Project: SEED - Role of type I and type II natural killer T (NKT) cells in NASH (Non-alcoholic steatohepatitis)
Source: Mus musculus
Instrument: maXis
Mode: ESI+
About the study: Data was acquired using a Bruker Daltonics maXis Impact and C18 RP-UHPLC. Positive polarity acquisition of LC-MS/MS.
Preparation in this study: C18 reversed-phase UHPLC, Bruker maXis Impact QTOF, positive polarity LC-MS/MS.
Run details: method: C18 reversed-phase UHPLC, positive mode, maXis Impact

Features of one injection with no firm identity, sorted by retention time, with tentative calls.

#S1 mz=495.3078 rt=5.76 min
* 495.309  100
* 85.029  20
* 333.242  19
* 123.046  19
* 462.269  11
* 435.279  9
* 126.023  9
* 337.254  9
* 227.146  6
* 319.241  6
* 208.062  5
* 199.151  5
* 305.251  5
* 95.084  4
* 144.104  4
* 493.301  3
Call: Fragments with one fitting formula: 144.104 C7H14NO2+, 123.046 C7H7O2+, 85.029 C4H5O2+. No formula scored well. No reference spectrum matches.

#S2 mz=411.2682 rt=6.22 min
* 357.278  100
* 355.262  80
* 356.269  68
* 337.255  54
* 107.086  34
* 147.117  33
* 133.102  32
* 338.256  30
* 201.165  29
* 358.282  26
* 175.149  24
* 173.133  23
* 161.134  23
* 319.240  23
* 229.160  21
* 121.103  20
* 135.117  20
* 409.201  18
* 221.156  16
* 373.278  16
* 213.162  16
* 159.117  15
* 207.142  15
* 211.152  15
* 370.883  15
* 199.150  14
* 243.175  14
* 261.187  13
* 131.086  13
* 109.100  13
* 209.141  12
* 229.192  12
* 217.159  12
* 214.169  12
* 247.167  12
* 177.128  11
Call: Fragments with one fitting formula: 161.134 C12H17+, 133.102 C10H13+, 131.086 C10H11+, 121.103 C9H13+, 107.086 C8H11+. No formula scored well. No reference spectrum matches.

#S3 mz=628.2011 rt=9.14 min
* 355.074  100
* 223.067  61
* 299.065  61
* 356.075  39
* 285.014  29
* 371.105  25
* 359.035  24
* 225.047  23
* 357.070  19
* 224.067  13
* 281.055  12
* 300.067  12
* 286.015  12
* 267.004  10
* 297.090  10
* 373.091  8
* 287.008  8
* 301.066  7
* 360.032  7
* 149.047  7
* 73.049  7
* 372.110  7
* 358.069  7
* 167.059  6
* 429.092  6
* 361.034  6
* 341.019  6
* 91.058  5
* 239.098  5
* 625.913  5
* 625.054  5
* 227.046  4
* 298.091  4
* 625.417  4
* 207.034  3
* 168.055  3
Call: Reads as siloxane background ion.

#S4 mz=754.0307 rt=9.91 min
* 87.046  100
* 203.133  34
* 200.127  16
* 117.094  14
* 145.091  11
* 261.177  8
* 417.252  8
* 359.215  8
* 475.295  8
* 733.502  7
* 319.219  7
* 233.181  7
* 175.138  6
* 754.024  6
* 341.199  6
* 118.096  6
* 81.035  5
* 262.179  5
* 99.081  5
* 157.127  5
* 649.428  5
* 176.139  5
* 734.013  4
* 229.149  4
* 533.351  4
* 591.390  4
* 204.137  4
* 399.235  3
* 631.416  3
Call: Fragments with one fitting formula: 87.046 C4H7O2+, 81.035 C5H5O+. No formula scored well. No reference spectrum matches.

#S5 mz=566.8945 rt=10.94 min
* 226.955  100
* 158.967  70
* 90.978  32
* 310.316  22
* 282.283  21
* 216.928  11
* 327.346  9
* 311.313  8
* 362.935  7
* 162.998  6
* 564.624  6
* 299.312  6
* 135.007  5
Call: Likely salt cluster ion: C8O8F12Na5+.

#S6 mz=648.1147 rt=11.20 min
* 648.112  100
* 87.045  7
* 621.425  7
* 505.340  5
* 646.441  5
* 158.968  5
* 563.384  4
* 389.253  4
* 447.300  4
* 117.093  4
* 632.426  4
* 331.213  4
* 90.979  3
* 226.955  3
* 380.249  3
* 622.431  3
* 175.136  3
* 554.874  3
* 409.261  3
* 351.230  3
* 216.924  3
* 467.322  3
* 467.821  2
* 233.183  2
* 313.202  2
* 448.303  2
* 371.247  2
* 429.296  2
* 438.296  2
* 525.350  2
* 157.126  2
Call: Reads as inorganic or metal-containing ion. A better scan would help confirm this.

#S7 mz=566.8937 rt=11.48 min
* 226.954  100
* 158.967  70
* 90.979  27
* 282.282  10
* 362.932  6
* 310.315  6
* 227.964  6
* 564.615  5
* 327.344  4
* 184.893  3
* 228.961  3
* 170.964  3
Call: Reads as inorganic or metal-containing ion.

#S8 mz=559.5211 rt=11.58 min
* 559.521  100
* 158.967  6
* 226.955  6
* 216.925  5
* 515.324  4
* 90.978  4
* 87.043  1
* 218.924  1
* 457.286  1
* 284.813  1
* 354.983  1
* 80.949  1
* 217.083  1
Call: Composition C34H68N2NaO2+; not identified further. This ion alone may not settle the call.

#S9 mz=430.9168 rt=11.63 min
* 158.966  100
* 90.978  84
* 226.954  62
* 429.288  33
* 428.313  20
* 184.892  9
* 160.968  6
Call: Likely salt cluster ion: C6H6O12Na7+.

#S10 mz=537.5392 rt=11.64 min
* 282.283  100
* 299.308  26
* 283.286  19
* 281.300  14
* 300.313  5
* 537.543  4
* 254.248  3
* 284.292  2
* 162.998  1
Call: Tentatively N-[2-(hexadecanoylamino)ethyl]hexadecanamide, CCCCCCCCCCCCCCCC(=O)NCCNC(=O)CCCCCCCCCCCCCCC or a related isomer (C34H68N2O2, [M+H]+). Class: Fatty Acyls.
Candidates for C34H68N2O2 [M+H]+, with the chance of each: 0.68 N-[2-(hexadecanoylamino)ethyl]hexadecanamide, CCCCCCCCCCCCCCCC(=O)NCCNC(=O)CCCCCCCCCCCCCCC | 0.32 other

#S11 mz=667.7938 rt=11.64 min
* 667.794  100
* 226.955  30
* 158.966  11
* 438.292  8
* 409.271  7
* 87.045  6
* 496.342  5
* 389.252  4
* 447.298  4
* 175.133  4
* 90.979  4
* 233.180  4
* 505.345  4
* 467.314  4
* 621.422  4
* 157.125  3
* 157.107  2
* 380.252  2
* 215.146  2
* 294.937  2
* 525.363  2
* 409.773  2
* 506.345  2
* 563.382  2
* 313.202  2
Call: Reads as inorganic or metal-containing ion. A better scan would help confirm this.

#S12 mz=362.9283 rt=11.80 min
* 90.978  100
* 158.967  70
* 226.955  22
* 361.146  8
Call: Reads as inorganic or metal-containing ion.

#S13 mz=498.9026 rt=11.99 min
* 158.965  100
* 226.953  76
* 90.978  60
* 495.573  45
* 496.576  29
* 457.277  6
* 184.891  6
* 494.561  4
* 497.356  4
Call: Reads as inorganic or metal-containing ion.

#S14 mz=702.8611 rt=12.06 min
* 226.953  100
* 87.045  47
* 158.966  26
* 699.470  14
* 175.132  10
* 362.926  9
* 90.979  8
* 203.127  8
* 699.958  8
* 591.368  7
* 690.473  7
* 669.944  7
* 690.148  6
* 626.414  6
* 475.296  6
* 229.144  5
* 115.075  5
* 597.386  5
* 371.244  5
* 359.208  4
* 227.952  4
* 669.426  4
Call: Likely salt cluster ion: C7H14O21P2Na9+. A better scan would help confirm this.

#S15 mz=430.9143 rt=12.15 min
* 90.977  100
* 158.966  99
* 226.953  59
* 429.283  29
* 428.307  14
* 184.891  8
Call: Reads as inorganic or metal-containing ion.

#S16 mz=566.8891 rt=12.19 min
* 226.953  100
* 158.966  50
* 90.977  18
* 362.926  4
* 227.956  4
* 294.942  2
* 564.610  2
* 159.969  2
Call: Reads as inorganic or metal-containing ion.

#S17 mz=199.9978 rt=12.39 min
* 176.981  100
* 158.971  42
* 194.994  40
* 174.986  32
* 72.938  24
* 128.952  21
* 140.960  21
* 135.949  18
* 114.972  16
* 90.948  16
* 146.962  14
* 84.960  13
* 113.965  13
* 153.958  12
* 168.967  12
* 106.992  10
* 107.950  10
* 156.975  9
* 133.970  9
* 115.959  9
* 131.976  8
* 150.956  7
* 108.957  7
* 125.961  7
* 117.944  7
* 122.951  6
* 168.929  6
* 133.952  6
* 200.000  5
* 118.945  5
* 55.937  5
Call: Reads as inorganic or metal-containing ion.
